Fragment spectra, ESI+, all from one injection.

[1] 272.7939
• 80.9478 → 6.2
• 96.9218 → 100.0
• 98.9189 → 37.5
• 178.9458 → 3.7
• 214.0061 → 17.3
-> Reads as inorganic or metal-containing ion. Retention 37 s.

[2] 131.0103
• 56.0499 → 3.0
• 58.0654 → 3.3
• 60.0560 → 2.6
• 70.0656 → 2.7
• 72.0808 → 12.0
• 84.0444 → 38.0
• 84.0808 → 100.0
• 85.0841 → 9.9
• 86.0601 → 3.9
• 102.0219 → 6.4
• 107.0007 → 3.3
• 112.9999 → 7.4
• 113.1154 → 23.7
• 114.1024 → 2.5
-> Formula: undetermined. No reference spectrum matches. Retention 37 s.

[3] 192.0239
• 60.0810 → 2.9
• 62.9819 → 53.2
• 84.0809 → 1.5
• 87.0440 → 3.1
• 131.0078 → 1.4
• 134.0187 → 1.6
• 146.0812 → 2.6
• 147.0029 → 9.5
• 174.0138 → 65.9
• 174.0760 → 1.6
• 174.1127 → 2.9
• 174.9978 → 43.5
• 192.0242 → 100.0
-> Losses from the precursor: NH3 to 174.9978, H2O to 174.0138, CH3NO to 147.0029, C5H7NO3 to 62.9819. Formula: undetermined. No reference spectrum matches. Retention 38 s.

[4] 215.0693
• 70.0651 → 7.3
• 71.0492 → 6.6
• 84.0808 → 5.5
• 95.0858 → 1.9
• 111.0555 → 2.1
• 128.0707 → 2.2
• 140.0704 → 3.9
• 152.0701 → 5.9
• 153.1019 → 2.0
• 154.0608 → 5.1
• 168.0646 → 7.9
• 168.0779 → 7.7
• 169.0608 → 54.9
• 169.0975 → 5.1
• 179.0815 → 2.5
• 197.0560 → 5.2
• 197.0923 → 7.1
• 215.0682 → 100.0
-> Low-mass fragments fit 140.0704 C7H10NO2+, 84.0808 C5H10N+, 71.0492 C4H7O+, 70.0651 C4H8N+. Formula: undetermined. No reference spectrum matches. Retention 41 s.

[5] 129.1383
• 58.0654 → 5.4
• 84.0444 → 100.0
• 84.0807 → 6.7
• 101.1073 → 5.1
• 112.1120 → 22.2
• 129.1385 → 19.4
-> Ion C7H17N2+, likely [M+H]+ of C7H16N2; structure open. Some main peaks are unassigned, so the spectrum may be mixed. Retention 38 s.

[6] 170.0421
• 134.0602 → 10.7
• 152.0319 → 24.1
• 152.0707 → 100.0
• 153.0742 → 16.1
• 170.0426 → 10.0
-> The ion is C5H9NNaO4+. Some main peaks are unassigned, so the spectrum may be mixed. Retention 39 s.

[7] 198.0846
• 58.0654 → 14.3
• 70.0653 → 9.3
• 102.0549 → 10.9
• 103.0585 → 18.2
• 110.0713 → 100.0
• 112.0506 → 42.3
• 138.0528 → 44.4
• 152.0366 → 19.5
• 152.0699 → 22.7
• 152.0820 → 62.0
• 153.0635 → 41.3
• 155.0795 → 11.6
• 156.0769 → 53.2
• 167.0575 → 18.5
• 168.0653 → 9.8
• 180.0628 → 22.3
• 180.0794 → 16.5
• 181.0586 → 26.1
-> Losses from the precursor: NH3 to 181.0586, HNCO to 155.0795, CH3NO to 153.0635. Low-mass fragments fit 156.0769 C6H10N3O2+, 102.0549 C4H8NO2+, 70.0653 C4H8N+, 58.0654 C3H8N+. Formula: undetermined. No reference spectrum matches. Retention 40 s.

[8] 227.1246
• 70.0653 → 6.2 C4H8N+
• 72.0810 → 4.4 C4H10N+
• 84.0807 → 7.7 C5H10N+
• 111.0550 → 2.1
• 112.0506 → 2.3
• 114.0663 → 100.0 C4H8N3O+
• 116.0707 → 4.1
• 137.1074 → 4.3
• 140.0348 → 6.8
• 152.0707 → 5.3
• 166.0502 → 5.2
• 178.0610 → 2.2
• 209.0921 → 4.7
-> The ion is C8H15N6O2+. A better scan would help confirm this. Retention 41 s.

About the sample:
Source: Gorilla gorilla
Acquired on: Q Exactive
Material: feces
Method: LC-MS/MS, Q Exactive, DDA
Extract: 50% methanol
Data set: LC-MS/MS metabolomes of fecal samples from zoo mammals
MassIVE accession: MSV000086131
